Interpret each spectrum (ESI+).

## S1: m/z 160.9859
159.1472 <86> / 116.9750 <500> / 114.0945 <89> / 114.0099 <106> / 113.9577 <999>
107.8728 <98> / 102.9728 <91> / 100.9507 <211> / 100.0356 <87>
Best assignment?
Likely inorganic or metal-containing ion. Confidence 0.65. RT = 42.4 min

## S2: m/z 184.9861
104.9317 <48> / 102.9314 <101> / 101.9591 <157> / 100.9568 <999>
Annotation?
Likely inorganic or metal-containing ion. Confidence 0.80. RT = 40.5 min

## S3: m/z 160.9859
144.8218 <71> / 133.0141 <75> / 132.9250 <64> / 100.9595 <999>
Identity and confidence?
Likely inorganic or metal-containing ion. Confidence 0.65. RT = 37.6 min

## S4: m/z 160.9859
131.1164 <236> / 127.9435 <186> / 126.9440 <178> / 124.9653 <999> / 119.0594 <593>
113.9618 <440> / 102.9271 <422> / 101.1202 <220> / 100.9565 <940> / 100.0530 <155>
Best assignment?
Likely inorganic or metal-containing ion. Confidence 0.65. RT = 39.1 min

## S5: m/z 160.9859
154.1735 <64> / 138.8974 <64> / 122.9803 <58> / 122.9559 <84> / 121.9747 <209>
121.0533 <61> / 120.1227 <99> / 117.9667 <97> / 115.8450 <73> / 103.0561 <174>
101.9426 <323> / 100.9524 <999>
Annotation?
Likely inorganic or metal-containing ion. Confidence 0.65. RT = 38.5 min

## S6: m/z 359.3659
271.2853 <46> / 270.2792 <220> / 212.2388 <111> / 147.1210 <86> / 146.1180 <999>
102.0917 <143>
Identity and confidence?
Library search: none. Formula candidates: C21H47N2O2+ (55% of fragment height). RT = 37.2 min

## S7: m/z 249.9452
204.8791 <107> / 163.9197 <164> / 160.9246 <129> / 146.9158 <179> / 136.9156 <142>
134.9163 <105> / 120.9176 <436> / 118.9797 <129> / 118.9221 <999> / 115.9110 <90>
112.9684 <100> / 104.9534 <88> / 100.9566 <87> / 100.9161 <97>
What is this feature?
Likely inorganic or metal-containing ion. Confidence 0.65. RT = 41.9 min

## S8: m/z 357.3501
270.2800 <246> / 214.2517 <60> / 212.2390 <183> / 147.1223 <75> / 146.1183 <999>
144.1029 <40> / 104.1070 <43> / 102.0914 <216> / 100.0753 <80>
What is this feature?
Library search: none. Formula candidates: C21H45N2O2+ (60% of fragment height). RT = 37.1 min

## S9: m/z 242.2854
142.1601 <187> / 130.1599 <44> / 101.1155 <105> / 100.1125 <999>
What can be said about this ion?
Tentatively Tetrabutylammonium, CCCC[N+](CCCC)(CCCC)CCCC (C16H36N, [M]+). Class: Organonitrogen compounds. Confidence 0.59. RT = 36.5 min.
Peaks:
100.1125 C6H14N+ (C10H22 lost)
130.1599 C8H20N+ (C8H16 lost)
142.1601 C9H20N+ (C7H16 lost)
Possible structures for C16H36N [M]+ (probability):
0.59 Tetrabutylammonium, CCCC[N+](CCCC)(CCCC)CCCC
0.41 something else

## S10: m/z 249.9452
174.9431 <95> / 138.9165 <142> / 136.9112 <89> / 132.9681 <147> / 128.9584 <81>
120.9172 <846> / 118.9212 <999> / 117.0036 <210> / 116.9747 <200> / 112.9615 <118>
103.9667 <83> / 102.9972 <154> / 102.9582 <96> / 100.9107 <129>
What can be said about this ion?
Likely inorganic or metal-containing ion. Confidence 0.65. RT = 42.9 min

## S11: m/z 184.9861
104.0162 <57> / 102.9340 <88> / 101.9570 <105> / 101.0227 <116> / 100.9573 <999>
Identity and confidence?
Likely inorganic or metal-containing ion. Confidence 0.80. RT = 37.1 min

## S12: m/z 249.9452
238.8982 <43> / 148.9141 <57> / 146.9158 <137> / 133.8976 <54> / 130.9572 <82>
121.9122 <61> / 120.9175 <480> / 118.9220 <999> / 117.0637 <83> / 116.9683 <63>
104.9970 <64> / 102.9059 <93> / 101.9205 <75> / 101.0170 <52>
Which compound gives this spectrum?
Likely inorganic or metal-containing ion. Confidence 0.65. RT = 40.9 min

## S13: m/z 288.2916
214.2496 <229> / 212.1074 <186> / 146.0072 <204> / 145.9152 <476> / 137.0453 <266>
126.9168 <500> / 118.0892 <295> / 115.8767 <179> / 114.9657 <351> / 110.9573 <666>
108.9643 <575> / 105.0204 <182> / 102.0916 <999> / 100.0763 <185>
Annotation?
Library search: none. Formula: undetermined. RT = 36.9 min

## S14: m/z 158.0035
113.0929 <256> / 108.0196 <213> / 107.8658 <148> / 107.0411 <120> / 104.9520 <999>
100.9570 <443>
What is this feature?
Likely inorganic or metal-containing ion. Confidence 0.65. RT = 38.4 min

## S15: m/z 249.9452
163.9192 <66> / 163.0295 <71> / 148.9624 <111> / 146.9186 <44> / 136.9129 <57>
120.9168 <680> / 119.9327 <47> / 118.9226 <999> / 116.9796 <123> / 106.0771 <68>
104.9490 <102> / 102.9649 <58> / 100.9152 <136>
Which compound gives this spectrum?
Likely inorganic or metal-containing ion. Confidence 0.65. RT = 40.2 min

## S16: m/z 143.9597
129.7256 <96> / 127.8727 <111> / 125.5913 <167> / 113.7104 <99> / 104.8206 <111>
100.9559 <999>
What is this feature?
Likely inorganic or metal-containing ion. A better scan would help confirm this. Confidence 0.78. RT = 41.0 min

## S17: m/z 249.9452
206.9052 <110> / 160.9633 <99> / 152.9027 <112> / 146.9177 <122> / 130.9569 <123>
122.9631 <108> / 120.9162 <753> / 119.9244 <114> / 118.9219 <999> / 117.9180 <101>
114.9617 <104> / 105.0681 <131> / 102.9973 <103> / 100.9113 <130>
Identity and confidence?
Likely inorganic or metal-containing ion. Confidence 0.65. RT = 42.5 min

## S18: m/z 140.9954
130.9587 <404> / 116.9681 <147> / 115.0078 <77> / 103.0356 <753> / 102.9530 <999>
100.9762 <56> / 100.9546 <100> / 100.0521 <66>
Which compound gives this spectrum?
Likely inorganic or metal-containing ion. Confidence 0.65. RT = 41.0 min

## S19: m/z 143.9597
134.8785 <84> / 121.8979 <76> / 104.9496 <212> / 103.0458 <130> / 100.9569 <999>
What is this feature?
Likely inorganic or metal-containing ion. Confidence 0.65. RT = 40.0 min

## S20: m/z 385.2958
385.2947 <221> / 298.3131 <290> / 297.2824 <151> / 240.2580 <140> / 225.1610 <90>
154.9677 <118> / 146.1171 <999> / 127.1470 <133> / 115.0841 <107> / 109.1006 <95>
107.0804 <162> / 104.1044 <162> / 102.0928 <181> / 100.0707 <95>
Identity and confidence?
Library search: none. Formula: undetermined. RT = 36.5 min

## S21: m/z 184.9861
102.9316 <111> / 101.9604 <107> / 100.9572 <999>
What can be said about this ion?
Likely inorganic or metal-containing ion. Confidence 0.80. RT = 39.1 min

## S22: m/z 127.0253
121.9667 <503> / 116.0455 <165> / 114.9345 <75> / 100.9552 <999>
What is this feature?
Likely inorganic or metal-containing ion. Confidence 0.65. RT = 42.0 min

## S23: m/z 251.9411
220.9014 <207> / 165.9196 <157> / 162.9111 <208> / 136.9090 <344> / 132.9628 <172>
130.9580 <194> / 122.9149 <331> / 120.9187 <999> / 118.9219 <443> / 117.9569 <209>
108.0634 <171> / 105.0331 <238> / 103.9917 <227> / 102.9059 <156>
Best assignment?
Likely inorganic or metal-containing ion. Confidence 0.65. RT = 38.1 min

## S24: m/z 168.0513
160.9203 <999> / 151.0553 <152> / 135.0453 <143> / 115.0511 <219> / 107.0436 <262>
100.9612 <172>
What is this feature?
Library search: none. Formula: undetermined. RT = 42.5 min

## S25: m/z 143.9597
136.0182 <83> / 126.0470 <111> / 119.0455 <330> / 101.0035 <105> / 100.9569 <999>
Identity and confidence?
Likely inorganic or metal-containing ion. A better scan would help confirm this. Confidence 0.78. RT = 37.6 min

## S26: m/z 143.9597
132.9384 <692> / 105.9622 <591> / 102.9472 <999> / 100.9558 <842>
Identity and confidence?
Likely inorganic or metal-containing ion. Confidence 0.65. RT = 38.8 min

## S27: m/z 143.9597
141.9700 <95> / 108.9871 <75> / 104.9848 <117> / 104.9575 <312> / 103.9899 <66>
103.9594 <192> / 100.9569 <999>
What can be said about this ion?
Likely inorganic or metal-containing ion. Confidence 0.65. RT = 42.9 min

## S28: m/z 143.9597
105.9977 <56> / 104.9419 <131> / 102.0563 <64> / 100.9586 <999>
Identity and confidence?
Likely inorganic or metal-containing ion. Confidence 0.65. RT = 41.8 min

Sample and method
MS platform: 6530 QTOF/MS
Run type: blank
Dataset: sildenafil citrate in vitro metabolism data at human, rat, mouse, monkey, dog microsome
Keywords: sildenafil, liver microsome, metabolite, metabolism
Accession: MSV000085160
